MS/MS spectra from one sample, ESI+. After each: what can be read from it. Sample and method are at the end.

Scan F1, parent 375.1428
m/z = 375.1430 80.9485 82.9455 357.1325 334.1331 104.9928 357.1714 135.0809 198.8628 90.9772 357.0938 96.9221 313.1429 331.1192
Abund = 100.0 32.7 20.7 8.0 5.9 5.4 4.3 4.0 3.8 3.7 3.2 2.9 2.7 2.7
Losses from the precursor: H2O to 357.1325. Fragments with one fitting formula: 135.0809 C9H11O+. Formula: undetermined. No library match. Retention time: 57 s.

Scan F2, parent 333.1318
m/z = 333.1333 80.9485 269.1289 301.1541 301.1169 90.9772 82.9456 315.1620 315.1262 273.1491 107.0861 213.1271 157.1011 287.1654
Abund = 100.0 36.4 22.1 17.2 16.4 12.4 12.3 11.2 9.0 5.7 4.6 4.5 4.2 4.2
Losses from the precursor: C6H8O6 to 157.1011. Fragments with one fitting formula: 107.0861 C8H11+. Formula: undetermined. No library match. Retention time: 57 s.

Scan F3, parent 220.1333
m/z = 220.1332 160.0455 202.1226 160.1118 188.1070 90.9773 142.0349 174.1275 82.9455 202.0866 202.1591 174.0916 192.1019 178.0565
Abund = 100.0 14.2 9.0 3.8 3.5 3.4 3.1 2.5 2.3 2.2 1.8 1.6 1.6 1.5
Composition C13H18NO2+; not identified further. Retention time: 58 s.

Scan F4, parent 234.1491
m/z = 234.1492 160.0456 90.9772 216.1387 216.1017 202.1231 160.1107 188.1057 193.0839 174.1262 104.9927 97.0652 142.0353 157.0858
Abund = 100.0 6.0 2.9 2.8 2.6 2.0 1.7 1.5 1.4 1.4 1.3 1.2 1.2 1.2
Tentative composition C14H20NO2+. Retention time: 58 s.

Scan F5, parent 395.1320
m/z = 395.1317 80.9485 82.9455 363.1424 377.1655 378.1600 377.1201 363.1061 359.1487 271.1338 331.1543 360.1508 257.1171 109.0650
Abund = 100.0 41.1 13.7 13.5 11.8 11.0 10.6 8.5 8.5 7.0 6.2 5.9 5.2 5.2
Losses from the precursor: CH4O to 363.1061. Fragments with one fitting formula: 109.0650 C7H9O+. Formula: undetermined. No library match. Retention time: 58 s.

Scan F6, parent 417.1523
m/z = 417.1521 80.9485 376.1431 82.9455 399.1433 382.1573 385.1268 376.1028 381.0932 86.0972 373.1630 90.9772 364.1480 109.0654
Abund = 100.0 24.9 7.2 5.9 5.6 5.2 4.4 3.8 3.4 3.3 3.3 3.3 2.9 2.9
Losses from the precursor: H2O to 399.1433, CH4O to 385.1268, CO2 to 373.1630. Fragments with one fitting formula: 109.0654 C7H9O+, 86.0972 C5H12N+. Formula: undetermined. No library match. Retention time: 59 s.

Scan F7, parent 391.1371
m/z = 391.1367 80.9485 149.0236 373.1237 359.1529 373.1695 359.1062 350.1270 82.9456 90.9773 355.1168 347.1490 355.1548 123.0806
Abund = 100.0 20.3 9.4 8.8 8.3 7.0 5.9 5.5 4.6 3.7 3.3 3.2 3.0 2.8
Losses from the precursor: 2 H2O to 355.1168, CO2 to 347.1490. Fragments with one fitting formula: 123.0806 C8H11O+. Formula: undetermined. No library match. Retention time: 59 s.

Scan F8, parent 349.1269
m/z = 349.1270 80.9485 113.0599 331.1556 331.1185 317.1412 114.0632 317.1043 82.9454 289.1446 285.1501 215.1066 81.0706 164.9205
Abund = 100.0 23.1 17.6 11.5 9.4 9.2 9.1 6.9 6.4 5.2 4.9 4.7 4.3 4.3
Losses from the precursor: H2O to 331.1185. Fragments with one fitting formula: 113.0599 C6H9O2+, 81.0706 C6H9+. Formula: undetermined. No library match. Retention time: 59 s.

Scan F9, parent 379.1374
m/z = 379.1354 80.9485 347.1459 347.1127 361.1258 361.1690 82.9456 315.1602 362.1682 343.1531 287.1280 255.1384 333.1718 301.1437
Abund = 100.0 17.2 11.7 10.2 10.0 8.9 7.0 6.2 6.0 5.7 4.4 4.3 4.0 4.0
Tentative composition C17H24NaO8+. This scan alone may not settle the call. Retention time: 60 s.

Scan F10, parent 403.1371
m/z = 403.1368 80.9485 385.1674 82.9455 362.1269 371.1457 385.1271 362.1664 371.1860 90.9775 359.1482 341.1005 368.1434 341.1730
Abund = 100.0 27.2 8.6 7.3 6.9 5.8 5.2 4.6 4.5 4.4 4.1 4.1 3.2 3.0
Losses from the precursor: H2O to 385.1271, CO2 to 359.1482. Formula: undetermined. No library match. Retention time: 61 s.

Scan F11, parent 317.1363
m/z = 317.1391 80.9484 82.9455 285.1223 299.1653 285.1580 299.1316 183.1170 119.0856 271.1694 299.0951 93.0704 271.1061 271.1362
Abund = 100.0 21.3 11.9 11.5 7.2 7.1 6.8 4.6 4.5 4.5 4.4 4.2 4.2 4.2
Fragments with one fitting formula: 119.0856 C9H11+, 93.0704 C7H9+. Formula: undetermined. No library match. Retention time: 61 s.

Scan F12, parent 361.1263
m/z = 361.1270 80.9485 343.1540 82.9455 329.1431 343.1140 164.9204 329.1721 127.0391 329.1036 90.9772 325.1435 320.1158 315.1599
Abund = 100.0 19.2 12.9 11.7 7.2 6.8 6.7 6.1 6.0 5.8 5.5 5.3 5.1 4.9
Fragments with one fitting formula: 127.0391 C6H7O3+. Formula: undetermined. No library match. Retention time: 62 s.

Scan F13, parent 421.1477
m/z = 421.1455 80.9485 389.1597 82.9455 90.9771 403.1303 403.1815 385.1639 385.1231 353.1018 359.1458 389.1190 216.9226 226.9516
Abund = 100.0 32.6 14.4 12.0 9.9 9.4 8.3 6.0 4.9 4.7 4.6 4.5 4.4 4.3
Formula: undetermined. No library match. Retention time: 62 s.

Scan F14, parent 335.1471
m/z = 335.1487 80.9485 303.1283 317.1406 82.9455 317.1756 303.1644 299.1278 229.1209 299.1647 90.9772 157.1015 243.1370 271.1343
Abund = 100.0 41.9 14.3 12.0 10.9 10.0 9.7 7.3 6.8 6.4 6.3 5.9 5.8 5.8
Tentative composition C18H23O6+. Retention time: 63 s.

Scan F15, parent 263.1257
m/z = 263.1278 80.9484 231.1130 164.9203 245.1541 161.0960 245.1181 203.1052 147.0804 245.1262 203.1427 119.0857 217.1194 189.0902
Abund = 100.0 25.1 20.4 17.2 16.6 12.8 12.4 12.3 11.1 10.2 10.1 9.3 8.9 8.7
ion = [C13H20NaO4+ precursor] - - - - [C11H13O+ loss of C2H7NaO3] - [C11H16NaO2+ loss of C2H4O2] [C10H11O+ loss of C3H9NaO3] - - [C9H11+ loss of C4H9NaO4] - [C10H14NaO2+ loss of C3H6O2]
Ion C13H20NaO4+, likely [M+Na]+ of C13H20O4; structure open. This ion alone may not settle the call. Estimated probability 0.82. Retention time: 63 s.

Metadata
Source given for the study: environmental samples
Acquired on: Q Exactive
Preparation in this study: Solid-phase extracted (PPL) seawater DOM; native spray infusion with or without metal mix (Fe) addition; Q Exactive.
Method: native electrospray, Q Exactive
Treatment: metal mix added
Material: surface seawater DOM (PPL extract)
Setting: California Current Ecosystem surface seawater
Project: CCE 2017 Functional Metabolomics II (Native Spray - Metal Addition)
Accession: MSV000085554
